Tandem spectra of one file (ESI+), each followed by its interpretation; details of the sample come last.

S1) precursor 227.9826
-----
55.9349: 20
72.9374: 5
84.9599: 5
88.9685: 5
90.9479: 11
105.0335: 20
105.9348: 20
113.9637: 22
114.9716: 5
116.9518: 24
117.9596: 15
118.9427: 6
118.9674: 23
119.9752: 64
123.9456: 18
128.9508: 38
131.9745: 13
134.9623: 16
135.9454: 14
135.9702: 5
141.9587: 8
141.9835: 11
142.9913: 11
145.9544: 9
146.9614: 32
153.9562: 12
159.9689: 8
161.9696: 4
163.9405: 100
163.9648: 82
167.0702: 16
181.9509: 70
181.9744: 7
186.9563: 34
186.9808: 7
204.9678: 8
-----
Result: Reads as inorganic or metal-containing ion. RT 472 s.

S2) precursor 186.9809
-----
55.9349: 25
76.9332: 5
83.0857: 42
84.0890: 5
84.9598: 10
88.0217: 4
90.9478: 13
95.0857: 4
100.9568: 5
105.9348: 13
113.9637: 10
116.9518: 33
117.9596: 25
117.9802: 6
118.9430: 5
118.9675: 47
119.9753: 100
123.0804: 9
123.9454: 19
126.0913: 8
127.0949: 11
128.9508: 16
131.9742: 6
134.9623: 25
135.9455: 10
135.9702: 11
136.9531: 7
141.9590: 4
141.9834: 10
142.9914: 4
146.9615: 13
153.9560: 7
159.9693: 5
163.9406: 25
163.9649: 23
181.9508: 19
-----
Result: Reads as inorganic or metal-containing ion. RT 472 s.

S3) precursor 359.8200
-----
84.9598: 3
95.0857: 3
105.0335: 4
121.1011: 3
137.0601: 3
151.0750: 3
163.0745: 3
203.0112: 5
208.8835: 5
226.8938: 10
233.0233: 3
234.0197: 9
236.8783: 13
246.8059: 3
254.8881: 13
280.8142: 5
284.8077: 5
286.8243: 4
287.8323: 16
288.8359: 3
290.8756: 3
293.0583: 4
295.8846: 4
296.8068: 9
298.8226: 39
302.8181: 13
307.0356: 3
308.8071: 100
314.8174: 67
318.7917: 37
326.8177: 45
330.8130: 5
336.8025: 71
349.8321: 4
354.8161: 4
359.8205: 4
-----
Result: Reads as inorganic or metal-containing ion. RT 473 s.

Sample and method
Source: Homo sapiens
Instrument: Q Exactive
Material: urine
Clinical group: healthy
Extract: methanol
Method: C18 positive ESI, Q Exactive
Dataset: Amerindians UrbanizationGradient
